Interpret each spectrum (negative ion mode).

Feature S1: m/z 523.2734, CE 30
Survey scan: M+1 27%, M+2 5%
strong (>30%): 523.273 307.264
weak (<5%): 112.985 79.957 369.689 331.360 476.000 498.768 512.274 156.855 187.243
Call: Tentative formulas, best first: C28H43O7S- 0.17. tR 5.4 min.

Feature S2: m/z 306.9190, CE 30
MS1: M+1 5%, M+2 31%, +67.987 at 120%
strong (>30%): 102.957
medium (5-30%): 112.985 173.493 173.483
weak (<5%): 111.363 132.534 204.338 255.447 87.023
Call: Probably not a sample metabolite as such: salt cluster ion, C4H4O8ClNa4-. This scan alone may not settle the call. (p = 0.95). tR 5.4 min.

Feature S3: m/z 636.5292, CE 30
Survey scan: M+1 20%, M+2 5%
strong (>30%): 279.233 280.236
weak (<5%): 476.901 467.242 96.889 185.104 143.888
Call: The ion is C39H71O6-. What was isolated is the M+1 isotope of that ion. (p = 0.91). tR 5.9 min.

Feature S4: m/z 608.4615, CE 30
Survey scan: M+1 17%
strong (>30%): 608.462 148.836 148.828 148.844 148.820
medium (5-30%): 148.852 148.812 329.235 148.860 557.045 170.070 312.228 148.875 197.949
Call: The ion is C36H63O7-. What was isolated is the M+1 isotope of that ion. tR 5.4 min.

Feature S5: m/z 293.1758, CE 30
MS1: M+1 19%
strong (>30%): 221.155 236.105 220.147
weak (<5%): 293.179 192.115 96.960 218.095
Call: Tentative formulas, best first: C17H25O4- 0.88. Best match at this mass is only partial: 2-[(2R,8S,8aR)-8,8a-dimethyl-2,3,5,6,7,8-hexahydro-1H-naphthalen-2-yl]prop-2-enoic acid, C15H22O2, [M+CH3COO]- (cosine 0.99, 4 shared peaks). tR 5.9 min.

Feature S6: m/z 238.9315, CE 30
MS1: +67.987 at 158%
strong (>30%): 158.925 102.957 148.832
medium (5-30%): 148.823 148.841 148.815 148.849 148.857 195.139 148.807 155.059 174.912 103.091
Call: Likely inorganic or metal-containing ion. (p = 0.80). tR 5.6 min.

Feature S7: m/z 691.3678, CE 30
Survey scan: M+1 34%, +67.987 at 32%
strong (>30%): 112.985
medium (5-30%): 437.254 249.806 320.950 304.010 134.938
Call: Best ion formula, uncertain: C35H56NaO12-. This ion alone may not settle the call. (p = 0.55). tR 5.3 min.
Peaks:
  112.985 C2H2NaO4-

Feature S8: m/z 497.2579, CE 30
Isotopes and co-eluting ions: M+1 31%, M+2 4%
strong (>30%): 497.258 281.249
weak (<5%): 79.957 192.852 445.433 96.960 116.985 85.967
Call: Tentative formulas, best first: C26H41O7S- 0.51. If right, neutral C26H42O7S, [M-H]-. tR 5.9 min.

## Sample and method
Sample origin: Helicoverpa armigera
MS platform: Thermo Fusion Tribrid Orbitrap
Material: whole larvae
Medium: artificial diet
Method: negative mode
Treatment: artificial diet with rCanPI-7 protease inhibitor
Time: early response (0.5-6 h)
Sample: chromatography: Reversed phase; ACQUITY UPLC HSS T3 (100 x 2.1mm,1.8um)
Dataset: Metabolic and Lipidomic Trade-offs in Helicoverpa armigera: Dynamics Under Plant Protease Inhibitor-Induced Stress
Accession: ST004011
